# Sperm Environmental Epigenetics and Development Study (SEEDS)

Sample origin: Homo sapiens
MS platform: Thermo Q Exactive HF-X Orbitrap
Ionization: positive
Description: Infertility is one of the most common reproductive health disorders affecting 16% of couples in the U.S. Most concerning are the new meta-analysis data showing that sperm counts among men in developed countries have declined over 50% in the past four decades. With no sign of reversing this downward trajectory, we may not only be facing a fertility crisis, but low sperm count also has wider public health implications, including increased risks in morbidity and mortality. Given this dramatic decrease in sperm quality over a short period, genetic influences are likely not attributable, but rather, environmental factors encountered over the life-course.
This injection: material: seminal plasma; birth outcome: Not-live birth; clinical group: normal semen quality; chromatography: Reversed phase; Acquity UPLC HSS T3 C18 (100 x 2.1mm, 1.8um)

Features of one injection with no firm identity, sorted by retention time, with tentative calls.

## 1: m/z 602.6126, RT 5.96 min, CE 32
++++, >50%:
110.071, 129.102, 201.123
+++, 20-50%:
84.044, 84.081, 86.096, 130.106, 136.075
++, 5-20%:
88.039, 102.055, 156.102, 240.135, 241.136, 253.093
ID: By mass alone: 156.102 C8H14NO2+, 129.102 C6H13N2O+, 110.071 C5H8N3+, 102.055 C4H8NO2+, 88.039 C3H6NO2+, 86.096 C5H12N+, 84.081 C5H10N+, 84.044 C4H6NO+. Possible markers: 110.071 (histidine immonium), 86.096 (leucine or isoleucine immonium), 84.081 (lysine or pipecolate immonium). The spectrum may be mixed.

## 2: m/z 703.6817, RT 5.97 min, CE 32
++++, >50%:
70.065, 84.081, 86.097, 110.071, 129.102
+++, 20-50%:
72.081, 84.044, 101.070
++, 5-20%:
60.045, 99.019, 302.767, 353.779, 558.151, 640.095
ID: Tentative formulas, best first: C44H87N4O2+, score 0.13. By mass alone: 129.102 C6H13N2O+, 110.071 C5H8N3+, 99.019 C3H3N2O2+, 86.097 C5H12N+, 84.081 C5H10N+, 84.044 C4H6NO+, 72.081 C4H10N+, 70.065 C4H8N+, 60.045 C2H6NO+. Possible markers: 110.071 (histidine immonium), 86.097 (leucine or isoleucine immonium), 84.081 (lysine or pipecolate immonium). The spectrum may be mixed.

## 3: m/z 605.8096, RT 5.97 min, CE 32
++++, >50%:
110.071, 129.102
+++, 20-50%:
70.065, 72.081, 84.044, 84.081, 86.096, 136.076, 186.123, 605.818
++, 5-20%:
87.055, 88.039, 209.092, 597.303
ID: By mass alone: 136.076 C8H10NO+, 129.102 C6H13N2O+, 110.071 C5H8N3+, 88.039 C3H6NO2+, 87.055 C3H7N2O+, 86.096 C5H12N+, 84.081 C5H10N+, 84.044 C4H6NO+, 72.081 C4H10N+, 70.065 C4H8N+. Possible markers: 136.076 (tyrosine immonium), 110.071 (histidine immonium), 86.096 (leucine or isoleucine immonium). The spectrum may be mixed.

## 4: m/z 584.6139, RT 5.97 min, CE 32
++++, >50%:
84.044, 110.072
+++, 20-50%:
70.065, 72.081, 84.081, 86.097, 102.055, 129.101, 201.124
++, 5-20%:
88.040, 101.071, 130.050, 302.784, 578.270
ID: By mass alone: 130.050 C5H8NO3+, 110.072 C5H8N3+, 102.055 C4H8NO2+, 101.071 C4H9N2O+, 88.040 C3H6NO2+, 86.097 C5H12N+, 84.081 C5H10N+, 84.044 C4H6NO+, 72.081 C4H10N+, 70.065 C4H8N+. Possible markers: 110.072 (histidine immonium), 86.097 (leucine or isoleucine immonium), 84.081 (lysine or pipecolate immonium). The spectrum may be mixed.

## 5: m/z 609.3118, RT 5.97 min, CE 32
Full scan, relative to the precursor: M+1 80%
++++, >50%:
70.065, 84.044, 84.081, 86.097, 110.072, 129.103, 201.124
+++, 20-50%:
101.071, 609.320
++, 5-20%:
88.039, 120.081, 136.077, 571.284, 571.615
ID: By mass alone: 129.103 C6H13N2O+, 120.081 C8H10N+, 110.072 C5H8N3+, 101.071 C4H9N2O+, 88.039 C3H6NO2+, 86.097 C5H12N+, 84.081 C5H10N+, 84.044 C4H6NO+, 70.065 C4H8N+. Possible markers: 120.081 (phenylalanine immonium), 110.072 (histidine immonium), 86.097 (leucine or isoleucine immonium).

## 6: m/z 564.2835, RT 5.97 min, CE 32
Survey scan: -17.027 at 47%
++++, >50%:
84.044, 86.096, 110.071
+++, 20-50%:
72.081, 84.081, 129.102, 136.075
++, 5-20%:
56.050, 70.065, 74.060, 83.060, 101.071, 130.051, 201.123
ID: By mass alone: 136.075 C8H10NO+, 110.071 C5H8N3+, 101.071 C4H9N2O+, 86.096 C5H12N+, 84.081 C5H10N+, 84.044 C4H6NO+, 83.060 C4H7N2+, 74.060 C3H8NO+, 72.081 C4H10N+, 70.065 C4H8N+, 56.050 C3H6N+. Possible markers: 136.075 (tyrosine immonium), 110.071 (histidine immonium), 86.096 (leucine or isoleucine immonium).

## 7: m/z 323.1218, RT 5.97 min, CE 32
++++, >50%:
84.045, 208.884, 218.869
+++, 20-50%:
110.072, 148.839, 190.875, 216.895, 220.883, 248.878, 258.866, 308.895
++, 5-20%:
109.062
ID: By mass alone: 110.072 C5H8N3+, 84.045 C4H6NO+. Possible markers: 110.072 (histidine immonium), 84.045 (glutamate or glutamine fragment). The spectrum may be mixed.

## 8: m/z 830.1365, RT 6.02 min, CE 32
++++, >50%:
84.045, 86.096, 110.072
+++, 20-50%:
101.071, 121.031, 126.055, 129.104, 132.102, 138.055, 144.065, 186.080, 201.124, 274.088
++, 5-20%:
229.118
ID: By mass alone: 144.065 C6H10NO3+, 138.055 C7H8NO2+, 132.102 C6H14NO2+, 126.055 C6H8NO2+, 110.072 C5H8N3+, 101.071 C4H9N2O+, 86.096 C5H12N+, 84.045 C4H6NO+. Possible markers: 110.072 (histidine immonium), 86.096 (leucine or isoleucine immonium), 84.045 (glutamate or glutamine fragment). The spectrum may be mixed.

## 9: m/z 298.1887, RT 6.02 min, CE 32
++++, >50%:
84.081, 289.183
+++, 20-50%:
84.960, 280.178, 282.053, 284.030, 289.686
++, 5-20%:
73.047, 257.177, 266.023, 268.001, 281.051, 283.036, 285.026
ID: By mass alone: 84.081 C5H10N+. Possible markers: 84.081 (lysine or pipecolate immonium). The spectrum may be mixed.

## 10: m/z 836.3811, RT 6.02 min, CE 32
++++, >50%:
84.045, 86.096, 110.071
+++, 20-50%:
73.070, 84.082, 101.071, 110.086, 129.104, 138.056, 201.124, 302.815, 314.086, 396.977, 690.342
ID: By mass alone: 110.071 C5H8N3+, 101.071 C4H9N2O+, 86.096 C5H12N+, 84.045 C4H6NO+. Possible markers: 110.071 (histidine immonium), 86.096 (leucine or isoleucine immonium), 84.045 (glutamate or glutamine fragment). The spectrum may be mixed.

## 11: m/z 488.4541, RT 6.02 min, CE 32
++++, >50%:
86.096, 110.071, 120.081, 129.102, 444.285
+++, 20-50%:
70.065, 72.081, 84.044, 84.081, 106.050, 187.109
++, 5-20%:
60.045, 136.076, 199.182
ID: By mass alone: 136.076 C8H10NO+, 129.102 C6H13N2O+, 120.081 C8H10N+, 110.071 C5H8N3+, 106.050 C3H8NO3+, 86.096 C5H12N+, 84.081 C5H10N+, 84.044 C4H6NO+, 72.081 C4H10N+, 70.065 C4H8N+, 60.045 C2H6NO+. Possible markers: 120.081 (phenylalanine immonium), 110.071 (histidine immonium), 86.096 (leucine or isoleucine immonium). The spectrum may be mixed.

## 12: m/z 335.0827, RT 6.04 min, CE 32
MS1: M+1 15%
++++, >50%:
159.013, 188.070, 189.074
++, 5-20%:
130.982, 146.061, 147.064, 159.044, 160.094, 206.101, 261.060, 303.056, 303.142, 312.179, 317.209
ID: Losses from the precursor: CH4O to 303.056.

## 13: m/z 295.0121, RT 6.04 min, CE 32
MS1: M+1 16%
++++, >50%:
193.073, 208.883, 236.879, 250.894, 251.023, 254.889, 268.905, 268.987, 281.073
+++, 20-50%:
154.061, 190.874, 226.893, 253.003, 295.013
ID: Losses from the precursor: C2H2O to 253.003, CO2 to 251.023.

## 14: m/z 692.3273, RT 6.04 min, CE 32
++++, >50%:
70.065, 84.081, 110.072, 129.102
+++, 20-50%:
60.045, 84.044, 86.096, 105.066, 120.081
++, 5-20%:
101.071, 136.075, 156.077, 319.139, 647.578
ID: By mass alone: 156.077 C6H10N3O2+, 129.102 C6H13N2O+, 120.081 C8H10N+, 110.072 C5H8N3+, 105.066 C3H9N2O2+, 101.071 C4H9N2O+, 86.096 C5H12N+, 84.081 C5H10N+, 84.044 C4H6NO+, 70.065 C4H8N+, 60.045 C2H6NO+. Possible markers: 120.081 (phenylalanine immonium), 110.072 (histidine immonium), 86.096 (leucine or isoleucine immonium). The spectrum may be mixed.

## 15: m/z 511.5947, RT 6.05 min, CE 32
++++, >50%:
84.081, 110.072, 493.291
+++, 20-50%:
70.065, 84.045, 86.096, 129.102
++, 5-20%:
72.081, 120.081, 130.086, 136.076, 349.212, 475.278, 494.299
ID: By mass alone: 136.076 C8H10NO+, 130.086 C6H12NO2+, 120.081 C8H10N+, 110.072 C5H8N3+, 86.096 C5H12N+, 84.081 C5H10N+, 84.045 C4H6NO+, 72.081 C4H10N+, 70.065 C4H8N+. Possible markers: 120.081 (phenylalanine immonium), 110.072 (histidine immonium), 86.096 (leucine or isoleucine immonium). The spectrum may be mixed.
